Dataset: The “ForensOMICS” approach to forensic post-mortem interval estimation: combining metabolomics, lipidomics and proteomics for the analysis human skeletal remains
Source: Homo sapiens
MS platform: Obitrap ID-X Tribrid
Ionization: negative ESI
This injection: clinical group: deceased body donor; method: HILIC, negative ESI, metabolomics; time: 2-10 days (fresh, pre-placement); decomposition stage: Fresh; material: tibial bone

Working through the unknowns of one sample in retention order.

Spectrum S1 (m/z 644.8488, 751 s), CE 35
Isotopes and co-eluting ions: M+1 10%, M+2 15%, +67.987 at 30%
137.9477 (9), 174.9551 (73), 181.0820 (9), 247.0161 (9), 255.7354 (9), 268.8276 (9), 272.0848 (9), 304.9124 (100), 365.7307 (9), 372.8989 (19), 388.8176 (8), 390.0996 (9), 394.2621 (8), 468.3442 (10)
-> Reads as inorganic or metal-containing ion. Estimated probability 0.80.

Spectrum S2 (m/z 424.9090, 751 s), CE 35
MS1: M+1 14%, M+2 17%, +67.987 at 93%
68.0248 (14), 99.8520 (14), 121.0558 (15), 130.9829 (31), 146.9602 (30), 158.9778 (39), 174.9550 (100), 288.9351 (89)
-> Reads as inorganic or metal-containing ion. Estimated probability 0.80.

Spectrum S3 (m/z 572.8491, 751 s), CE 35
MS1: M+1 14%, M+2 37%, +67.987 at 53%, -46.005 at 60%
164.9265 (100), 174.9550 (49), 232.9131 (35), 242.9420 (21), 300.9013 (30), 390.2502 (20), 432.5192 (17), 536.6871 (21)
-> Reads as inorganic or metal-containing ion. Estimated probability 0.80.

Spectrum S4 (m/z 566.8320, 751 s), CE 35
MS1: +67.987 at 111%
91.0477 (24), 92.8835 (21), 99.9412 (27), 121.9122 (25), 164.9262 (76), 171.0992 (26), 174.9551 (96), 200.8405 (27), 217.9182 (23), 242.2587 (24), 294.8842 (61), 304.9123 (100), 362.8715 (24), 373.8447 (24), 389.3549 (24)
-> Reads as inorganic or metal-containing ion. Estimated probability 0.65.

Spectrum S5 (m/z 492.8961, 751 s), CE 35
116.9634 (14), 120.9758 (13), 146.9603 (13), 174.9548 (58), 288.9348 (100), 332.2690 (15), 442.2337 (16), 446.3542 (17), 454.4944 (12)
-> Reads as inorganic or metal-containing ion. Estimated probability 0.80. The spectrum may be mixed.

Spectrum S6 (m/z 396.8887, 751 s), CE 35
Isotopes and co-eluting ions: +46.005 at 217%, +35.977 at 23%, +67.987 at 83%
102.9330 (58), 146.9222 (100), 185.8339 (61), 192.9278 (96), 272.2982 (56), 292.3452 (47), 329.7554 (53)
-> Reads as inorganic or metal-containing ion. Estimated probability 0.65.

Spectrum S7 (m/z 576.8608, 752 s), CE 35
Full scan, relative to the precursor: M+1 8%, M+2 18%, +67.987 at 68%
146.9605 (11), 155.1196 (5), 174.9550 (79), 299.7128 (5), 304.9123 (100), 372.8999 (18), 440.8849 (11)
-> Reads as inorganic or metal-containing ion. Estimated probability 0.80.

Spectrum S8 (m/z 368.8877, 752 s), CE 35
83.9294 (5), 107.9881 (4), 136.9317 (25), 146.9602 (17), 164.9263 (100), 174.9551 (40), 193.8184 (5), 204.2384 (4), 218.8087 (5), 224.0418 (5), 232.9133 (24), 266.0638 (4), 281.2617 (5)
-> Reads as inorganic or metal-containing ion. Estimated probability 0.80. The spectrum may be mixed.

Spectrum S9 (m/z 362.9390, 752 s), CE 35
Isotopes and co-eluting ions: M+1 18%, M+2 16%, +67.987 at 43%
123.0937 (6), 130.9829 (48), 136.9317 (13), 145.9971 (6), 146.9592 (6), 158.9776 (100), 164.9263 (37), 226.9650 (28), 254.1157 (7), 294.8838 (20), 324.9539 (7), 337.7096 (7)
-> Reads as inorganic or metal-containing ion. Estimated probability 0.80.

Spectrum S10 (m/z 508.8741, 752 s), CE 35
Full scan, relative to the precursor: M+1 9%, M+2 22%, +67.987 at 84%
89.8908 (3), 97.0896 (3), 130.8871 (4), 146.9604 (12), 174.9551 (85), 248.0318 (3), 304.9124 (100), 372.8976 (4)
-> Reads as inorganic or metal-containing ion. Estimated probability 0.80.

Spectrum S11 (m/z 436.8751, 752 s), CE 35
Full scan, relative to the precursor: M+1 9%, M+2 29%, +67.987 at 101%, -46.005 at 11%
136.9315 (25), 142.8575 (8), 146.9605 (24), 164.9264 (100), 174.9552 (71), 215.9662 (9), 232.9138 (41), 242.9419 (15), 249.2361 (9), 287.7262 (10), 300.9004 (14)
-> Reads as inorganic or metal-containing ion. Estimated probability 0.80.

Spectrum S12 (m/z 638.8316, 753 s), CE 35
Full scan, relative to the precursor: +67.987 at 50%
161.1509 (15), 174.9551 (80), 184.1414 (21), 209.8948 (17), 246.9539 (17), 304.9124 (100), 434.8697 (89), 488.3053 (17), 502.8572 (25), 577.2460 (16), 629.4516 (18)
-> Reads as inorganic or metal-containing ion. Estimated probability 0.80.

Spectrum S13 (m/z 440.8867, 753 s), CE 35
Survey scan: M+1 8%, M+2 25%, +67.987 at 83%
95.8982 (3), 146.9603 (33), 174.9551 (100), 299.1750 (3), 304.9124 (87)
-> Reads as inorganic or metal-containing ion. This scan alone may not settle the call. Estimated probability 0.78.

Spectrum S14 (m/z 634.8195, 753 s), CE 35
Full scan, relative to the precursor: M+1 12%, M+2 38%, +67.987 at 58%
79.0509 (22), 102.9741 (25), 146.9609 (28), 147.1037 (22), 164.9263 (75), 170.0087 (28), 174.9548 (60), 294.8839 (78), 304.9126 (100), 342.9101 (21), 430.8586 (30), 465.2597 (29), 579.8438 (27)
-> Reads as inorganic or metal-containing ion. Estimated probability 0.80.

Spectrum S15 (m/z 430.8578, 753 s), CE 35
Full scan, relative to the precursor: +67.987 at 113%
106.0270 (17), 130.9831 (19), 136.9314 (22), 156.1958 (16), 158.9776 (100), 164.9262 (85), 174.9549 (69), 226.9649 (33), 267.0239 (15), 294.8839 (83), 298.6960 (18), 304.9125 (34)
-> Reads as inorganic or metal-containing ion. Estimated probability 0.80.

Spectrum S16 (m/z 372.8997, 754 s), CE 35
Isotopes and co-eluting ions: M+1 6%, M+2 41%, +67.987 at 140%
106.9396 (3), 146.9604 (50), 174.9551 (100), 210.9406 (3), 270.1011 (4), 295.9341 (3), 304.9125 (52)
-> Reads as inorganic or metal-containing ion. Estimated probability 0.80.

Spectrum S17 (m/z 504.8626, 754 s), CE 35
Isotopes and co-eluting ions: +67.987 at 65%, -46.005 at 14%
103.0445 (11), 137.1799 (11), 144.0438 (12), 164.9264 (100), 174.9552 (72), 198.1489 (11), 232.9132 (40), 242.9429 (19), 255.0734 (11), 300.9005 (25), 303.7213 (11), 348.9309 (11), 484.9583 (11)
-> Reads as inorganic or metal-containing ion. Estimated probability 0.80.

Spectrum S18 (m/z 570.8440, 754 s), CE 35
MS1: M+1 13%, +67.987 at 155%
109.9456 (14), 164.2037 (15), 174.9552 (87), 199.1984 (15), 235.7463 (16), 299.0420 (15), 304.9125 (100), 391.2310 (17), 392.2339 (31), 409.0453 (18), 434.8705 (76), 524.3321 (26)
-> Reads as inorganic or metal-containing ion. Estimated probability 0.80.

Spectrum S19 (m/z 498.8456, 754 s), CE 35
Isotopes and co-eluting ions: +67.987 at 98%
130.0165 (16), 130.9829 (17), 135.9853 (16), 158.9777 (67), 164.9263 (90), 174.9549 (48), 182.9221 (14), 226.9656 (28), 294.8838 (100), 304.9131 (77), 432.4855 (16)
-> Reads as inorganic or metal-containing ion. Estimated probability 0.80.

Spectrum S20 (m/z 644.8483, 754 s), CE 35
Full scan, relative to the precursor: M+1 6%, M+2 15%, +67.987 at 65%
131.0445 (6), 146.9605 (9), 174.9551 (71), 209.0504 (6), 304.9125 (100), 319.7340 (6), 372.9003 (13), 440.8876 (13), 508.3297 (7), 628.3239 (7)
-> Reads as inorganic or metal-containing ion. Estimated probability 0.80.

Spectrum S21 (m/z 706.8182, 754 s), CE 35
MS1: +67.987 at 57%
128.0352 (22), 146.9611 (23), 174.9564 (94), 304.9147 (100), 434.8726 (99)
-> Ranked ion formulas (unconfirmed): C16H6BrCl2N4O19-, score 0.09.

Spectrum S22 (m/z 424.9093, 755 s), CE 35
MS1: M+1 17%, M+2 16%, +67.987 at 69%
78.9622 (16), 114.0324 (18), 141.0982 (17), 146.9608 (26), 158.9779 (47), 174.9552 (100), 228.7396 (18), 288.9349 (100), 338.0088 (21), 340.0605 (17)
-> Reads as inorganic or metal-containing ion. Estimated probability 0.80.
